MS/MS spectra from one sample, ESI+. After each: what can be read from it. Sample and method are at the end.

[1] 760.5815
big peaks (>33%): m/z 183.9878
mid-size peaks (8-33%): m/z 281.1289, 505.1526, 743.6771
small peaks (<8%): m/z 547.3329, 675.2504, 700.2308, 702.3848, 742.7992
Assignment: Ion formula probably C42H83NO8P+. RT = 5310 s

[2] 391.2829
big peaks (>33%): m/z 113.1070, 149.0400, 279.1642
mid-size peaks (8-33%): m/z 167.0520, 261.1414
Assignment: Ion formula probably C24H39O4+. Much of the strong signal is not assigned to this ion. RT = 5298 s

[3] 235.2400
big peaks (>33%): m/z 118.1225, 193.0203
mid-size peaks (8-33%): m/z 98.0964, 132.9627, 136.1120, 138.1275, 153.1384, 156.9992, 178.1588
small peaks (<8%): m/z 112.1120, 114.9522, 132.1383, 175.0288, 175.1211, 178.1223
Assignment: Possibly a dimer of the ion at 118.1225. RT = 5295 s

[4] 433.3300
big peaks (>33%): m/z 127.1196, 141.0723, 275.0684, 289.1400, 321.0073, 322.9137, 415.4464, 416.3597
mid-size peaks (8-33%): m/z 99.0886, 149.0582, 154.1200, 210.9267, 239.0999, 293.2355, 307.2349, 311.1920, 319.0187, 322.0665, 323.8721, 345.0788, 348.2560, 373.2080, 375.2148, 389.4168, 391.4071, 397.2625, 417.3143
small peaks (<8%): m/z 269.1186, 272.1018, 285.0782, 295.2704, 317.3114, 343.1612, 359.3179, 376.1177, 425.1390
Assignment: Ion formula probably C27H45O4+. A better scan would help confirm this. Much of the strong signal is not assigned to this ion. RT = 5280 s

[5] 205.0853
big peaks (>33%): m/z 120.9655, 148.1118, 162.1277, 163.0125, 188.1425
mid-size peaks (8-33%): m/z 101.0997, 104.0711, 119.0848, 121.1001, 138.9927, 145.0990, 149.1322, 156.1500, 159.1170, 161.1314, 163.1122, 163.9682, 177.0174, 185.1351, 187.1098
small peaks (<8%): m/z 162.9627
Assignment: Ion formula probably C12H13O3+. The call may need more than this one scan. RT = 5314 s

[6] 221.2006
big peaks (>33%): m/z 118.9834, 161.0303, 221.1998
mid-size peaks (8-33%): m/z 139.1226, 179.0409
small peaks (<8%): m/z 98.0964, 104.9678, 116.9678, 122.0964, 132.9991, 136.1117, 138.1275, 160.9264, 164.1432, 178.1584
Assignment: The ion is C14H25N2+. This ion alone may not settle the call. RT = 5303 s

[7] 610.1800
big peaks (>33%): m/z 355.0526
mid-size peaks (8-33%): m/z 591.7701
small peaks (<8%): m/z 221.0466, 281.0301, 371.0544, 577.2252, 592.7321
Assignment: Likely siloxane background ion. A better scan would help confirm this. RT = 5307 s

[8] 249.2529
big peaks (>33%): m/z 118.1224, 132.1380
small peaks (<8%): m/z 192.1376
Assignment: By mass alone: 132.1380 C7H18NO+, 118.1224 C6H16NO+. RT = 5265 s

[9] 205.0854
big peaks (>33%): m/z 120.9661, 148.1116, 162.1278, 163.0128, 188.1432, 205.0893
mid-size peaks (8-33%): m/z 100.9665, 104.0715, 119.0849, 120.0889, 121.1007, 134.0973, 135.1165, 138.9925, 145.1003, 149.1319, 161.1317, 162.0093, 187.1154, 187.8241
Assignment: Mass differences fit C3H2O3 to 119.0849. By mass alone: 145.1003 C11H13+, 119.0849 C9H11+. RT = 5248 s

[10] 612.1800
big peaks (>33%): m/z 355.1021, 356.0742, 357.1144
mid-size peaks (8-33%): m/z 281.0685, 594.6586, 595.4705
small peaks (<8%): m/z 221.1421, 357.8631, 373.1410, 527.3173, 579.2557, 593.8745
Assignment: Likely siloxane background ion. A better scan would help confirm this. RT = 5273 s

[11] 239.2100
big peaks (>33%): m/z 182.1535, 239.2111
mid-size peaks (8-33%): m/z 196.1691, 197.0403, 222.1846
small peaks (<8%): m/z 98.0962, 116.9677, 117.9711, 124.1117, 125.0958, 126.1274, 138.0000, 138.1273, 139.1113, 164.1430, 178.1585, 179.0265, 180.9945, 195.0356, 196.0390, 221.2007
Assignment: Likely formula C14H26N2O ([M+H]+, ion C14H27N2O+). RT = 5300 s.
Annotated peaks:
- 98.0962 C6H12N+
- 124.1117 C8H14N+
- 125.0958 C8H13O+
- 126.1274 C8H16N+
- 138.1273 C9H16N+
- 139.1113 C9H15O+
- 164.1430 C11H18N+
- 178.1585 C12H20N+
- 182.1535 C11H20NO+
- 196.1691 C12H22NO+
- 221.2007 C14H25N2+
- 222.1846 C14H24NO+
- 239.2111 precursor

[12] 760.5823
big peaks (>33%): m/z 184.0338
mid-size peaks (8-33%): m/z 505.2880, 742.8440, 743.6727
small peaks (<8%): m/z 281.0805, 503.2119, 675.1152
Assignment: Ion formula probably C42H83NO8P+. A better scan would help confirm this. RT = 5246 s

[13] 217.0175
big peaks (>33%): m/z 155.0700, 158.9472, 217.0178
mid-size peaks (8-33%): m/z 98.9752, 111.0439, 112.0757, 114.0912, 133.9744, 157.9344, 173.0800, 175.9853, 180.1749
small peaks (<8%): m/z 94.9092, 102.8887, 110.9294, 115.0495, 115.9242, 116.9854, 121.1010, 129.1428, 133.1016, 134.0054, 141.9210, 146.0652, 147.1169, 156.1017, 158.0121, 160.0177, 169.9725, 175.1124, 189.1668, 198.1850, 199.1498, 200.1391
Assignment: By mass alone: 111.0439 C6H7O2+. RT = 5253 s

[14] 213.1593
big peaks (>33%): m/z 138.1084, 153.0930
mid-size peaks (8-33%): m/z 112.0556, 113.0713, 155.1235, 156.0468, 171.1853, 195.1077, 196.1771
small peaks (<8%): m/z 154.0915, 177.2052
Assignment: Ion formula probably C11H21N2O2+. A better scan would help confirm this. Much of the strong signal is not assigned to this ion. RT = 5294 s

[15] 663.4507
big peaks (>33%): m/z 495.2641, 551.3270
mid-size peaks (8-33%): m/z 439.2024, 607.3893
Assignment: [M+H]+ of C42H63O4P, probably Tris(2,4-di-tert-butylphenyl)phosphate, CC(C)(C)c1ccc(OP(=O)(Oc2ccc(C(C)(C)C)cc2C(C)(C)C)Oc2ccc(C(C)(C)C)cc2C(C)(C)C)c(C(C)(C)C)c1. Likely class: Organic phosphoric acids and derivatives. RT = 5260 s.
Possible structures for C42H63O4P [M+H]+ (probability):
- Tris(2,4-di-tert-butylphenyl)phosphate, CC(C)(C)c1ccc(OP(=O)(Oc2ccc(C(C)(C)C)cc2C(C)(C)C)Oc2ccc(C(C)(C)C)cc2C(C)(C)C)c(C(C)(C)C)c1: 0.80
- tris(3,5-ditert-butylphenyl) phosphate, CC(C)(C)c1cc(OP(=O)(Oc2cc(C(C)(C)C)cc(C(C)(C)C)c2)Oc2cc(C(C)(C)C)cc(C(C)(C)C)c2)cc(C(C)(C)C)c1: 0.04
- something else: 0.16
Annotated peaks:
- 439.2024 C26H32O4P+
- 495.2641 C30H40O4P+
- 551.3270 C34H48O4P+
- 607.3893 C38H56O4P+

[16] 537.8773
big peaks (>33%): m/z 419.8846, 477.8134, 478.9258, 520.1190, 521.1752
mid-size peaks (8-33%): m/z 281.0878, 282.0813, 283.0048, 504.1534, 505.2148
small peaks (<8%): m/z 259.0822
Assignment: Likely inorganic or metal-containing ion. A better scan would help confirm this. RT = 5250 s

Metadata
Species: Homo sapiens
MS platform: LTQ Orbitrap Velos
Study design: Primary human airway epithelial cells were infected with icMERS-CoV or mock-infected and collected over a time course (0 to 48 h) for lipidomics. The design allows comparison of infected versus mock cells at matched time points.
Time: 48 h
Treatment: mock infection
Extract: MPLEx chloroform/methanol, organic phase
Method: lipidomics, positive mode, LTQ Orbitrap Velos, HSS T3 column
Material: primary human airway epithelial cells
Study: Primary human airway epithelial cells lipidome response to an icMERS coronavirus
